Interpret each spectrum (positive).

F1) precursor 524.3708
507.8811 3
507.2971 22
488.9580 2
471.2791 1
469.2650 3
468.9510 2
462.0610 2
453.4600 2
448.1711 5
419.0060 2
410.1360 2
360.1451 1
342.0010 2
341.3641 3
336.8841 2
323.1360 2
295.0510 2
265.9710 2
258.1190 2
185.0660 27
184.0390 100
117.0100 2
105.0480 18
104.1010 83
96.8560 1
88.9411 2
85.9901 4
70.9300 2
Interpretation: Ion formula probably C26H55NO7P+. tR 31.7 min.

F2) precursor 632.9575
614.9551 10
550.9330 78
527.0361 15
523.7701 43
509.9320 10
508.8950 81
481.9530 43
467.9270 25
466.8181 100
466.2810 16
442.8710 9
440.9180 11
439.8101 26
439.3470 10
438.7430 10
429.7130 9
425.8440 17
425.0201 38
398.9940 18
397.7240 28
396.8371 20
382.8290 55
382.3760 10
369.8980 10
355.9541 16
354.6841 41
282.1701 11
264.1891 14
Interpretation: Likely inorganic or metal-containing ion. (p = 0.65). tR 31.7 min.

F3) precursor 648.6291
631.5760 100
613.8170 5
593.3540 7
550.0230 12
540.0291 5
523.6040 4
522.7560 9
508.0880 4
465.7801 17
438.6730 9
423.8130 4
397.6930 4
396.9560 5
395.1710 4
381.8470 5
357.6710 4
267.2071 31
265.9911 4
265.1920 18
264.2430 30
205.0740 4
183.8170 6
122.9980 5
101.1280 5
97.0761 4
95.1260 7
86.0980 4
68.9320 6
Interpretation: Ion formula probably C42H82NO3+. This scan alone may not settle the call. Much of the strong signal is not assigned to this ion. tR 31.7 min.

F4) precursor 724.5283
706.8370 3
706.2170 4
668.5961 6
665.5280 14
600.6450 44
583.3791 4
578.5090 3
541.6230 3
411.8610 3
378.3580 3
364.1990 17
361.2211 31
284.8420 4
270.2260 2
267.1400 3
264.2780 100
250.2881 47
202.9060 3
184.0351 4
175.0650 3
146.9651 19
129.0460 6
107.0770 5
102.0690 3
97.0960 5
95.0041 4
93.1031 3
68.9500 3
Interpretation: Ion formula probably C41H75NO7P+. Much of the strong signal is not assigned to this ion. tR 31.7 min.

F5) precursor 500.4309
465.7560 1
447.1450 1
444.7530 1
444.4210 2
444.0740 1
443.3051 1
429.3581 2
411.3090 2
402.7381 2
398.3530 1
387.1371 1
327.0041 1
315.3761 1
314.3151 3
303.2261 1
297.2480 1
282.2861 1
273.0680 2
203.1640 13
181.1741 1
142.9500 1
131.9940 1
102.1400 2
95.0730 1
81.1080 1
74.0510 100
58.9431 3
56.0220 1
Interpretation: Ion formula probably C29H58NO5+. Much of the strong signal is not assigned to this ion. tR 31.7 min.

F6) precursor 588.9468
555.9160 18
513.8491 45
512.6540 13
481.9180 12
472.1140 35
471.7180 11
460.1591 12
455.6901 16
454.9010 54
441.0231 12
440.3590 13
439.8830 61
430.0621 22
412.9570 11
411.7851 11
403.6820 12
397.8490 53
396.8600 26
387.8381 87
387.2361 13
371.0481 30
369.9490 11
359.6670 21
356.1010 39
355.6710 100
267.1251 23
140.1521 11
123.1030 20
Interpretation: Likely inorganic or metal-containing ion. (p = 0.65). tR 31.7 min.

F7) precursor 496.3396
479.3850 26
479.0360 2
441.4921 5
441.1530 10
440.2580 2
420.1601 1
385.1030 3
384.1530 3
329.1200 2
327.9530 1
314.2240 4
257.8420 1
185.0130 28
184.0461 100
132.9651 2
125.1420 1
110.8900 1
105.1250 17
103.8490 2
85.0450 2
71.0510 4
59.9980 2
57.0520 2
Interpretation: Ion formula probably C24H51NO7P+. This scan alone may not settle the call. tR 31.7 min.

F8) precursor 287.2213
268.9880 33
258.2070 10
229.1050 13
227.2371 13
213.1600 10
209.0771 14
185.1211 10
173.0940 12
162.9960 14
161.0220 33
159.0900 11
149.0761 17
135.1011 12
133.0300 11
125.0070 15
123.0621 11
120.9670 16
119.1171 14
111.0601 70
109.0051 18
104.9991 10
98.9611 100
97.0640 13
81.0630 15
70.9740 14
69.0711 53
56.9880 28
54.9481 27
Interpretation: Ion formula probably C16H31O4+. Much of the strong signal is not assigned to this ion. tR 31.7 min.

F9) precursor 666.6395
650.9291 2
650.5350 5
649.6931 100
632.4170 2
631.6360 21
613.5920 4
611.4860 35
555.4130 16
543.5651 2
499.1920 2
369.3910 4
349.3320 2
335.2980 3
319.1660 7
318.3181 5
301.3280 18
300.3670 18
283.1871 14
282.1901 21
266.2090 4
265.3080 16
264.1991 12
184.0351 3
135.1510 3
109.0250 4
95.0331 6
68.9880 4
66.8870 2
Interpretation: Ion formula probably C42H84NO4+. Much of the strong signal is not assigned to this ion. tR 31.7 min.

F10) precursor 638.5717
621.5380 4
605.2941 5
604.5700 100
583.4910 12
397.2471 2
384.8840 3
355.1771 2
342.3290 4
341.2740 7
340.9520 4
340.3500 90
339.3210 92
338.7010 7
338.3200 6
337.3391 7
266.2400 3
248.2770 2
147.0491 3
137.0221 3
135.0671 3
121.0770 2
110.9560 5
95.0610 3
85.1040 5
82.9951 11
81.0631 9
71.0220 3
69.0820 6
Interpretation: Composition C39H76NO5+; not identified further. This scan alone may not settle the call. Much of the strong signal is not assigned to this ion. tR 31.7 min.

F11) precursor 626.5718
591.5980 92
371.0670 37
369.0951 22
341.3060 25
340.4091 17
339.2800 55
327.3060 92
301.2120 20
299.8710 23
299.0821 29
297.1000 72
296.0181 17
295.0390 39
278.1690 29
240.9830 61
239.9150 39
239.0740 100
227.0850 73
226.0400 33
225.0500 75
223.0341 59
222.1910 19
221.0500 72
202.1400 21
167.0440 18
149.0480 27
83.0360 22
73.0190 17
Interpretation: Ion formula probably C38H76NO5+. tR 31.7 min.

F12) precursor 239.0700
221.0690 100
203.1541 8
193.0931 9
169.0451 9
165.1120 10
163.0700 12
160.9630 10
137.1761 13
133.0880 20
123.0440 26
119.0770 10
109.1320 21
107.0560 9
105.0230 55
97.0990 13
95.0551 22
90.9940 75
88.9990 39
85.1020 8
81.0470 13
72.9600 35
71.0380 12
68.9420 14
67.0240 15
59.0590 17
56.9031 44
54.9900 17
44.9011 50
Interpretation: No confident match or formula. tR 31.7 min.

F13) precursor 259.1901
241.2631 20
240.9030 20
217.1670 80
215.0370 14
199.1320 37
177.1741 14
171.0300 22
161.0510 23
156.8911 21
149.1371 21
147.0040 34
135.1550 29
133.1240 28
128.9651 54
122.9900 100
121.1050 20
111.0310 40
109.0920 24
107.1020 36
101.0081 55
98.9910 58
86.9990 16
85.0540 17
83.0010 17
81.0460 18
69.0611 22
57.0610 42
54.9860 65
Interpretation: Unassigned. tR 31.7 min.

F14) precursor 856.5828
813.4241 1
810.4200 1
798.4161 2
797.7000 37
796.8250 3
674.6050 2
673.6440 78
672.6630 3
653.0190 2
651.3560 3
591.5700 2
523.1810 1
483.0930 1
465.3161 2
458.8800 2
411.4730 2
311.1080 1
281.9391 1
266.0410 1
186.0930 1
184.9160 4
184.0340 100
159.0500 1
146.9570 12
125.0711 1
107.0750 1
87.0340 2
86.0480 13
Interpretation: Ion formula probably C48H84NNaO8P+. Another ion of the same compound would help confirm this. tR 31.7 min.

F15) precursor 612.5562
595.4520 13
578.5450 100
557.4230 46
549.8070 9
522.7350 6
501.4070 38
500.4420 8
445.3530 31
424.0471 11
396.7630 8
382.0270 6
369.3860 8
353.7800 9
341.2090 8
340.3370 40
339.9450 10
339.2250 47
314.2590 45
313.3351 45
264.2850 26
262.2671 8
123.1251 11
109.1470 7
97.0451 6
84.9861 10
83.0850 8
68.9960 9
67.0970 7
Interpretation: Ion formula probably C37H74NO5+. Much of the strong signal is not assigned to this ion. tR 31.7 min.

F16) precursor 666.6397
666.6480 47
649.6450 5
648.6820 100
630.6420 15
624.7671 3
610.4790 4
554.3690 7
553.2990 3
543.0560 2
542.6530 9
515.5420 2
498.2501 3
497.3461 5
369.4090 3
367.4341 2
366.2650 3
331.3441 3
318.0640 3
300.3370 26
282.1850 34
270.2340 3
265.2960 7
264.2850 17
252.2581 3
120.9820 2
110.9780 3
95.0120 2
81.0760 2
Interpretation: Ion formula probably C42H84NO4+. Much of the strong signal is not assigned to this ion. tR 31.7 min.

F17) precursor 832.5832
773.5390 30
650.0801 3
649.5510 69
627.5560 8
489.1601 2
448.4400 5
385.3030 13
355.0720 3
350.2450 1
341.4160 4
185.9450 2
185.0251 7
184.1301 100 C8H19NNaO2+
146.9390 14
131.0521 1
124.9841 2
119.0800 1
105.0720 1
91.0630 2
86.0610 14
81.1170 1
78.9771 1
Interpretation: A weak lead: PC 38:4, C46H84NO8P, [M+Na]+. Another ion of the same compound would help confirm this. (p = 0.64). tR 31.7 min.

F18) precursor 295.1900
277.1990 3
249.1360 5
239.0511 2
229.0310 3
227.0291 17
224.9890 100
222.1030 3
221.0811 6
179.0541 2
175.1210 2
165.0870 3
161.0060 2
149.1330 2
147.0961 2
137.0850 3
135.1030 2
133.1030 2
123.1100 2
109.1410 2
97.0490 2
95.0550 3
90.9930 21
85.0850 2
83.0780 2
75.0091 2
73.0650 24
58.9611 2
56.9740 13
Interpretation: Likely siloxane background ion. This scan alone may not settle the call. (p = 0.93). tR 31.6 min.

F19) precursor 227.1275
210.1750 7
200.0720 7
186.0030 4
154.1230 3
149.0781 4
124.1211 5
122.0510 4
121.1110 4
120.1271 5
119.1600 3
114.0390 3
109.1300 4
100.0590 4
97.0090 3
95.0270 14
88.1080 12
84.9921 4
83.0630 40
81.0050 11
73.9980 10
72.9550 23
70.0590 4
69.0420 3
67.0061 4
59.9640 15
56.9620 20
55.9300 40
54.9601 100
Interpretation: Composition C12H19O4+; not identified further. This scan alone may not settle the call. Much of the strong signal is not assigned to this ion. tR 31.7 min.

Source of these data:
Sample origin: Homo sapiens
MS platform: Orbitrap Eclipse
Preparation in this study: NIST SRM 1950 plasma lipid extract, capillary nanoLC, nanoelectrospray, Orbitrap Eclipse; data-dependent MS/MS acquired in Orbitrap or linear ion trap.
Method: MS/MS in quadrupole linear ion trap
Material: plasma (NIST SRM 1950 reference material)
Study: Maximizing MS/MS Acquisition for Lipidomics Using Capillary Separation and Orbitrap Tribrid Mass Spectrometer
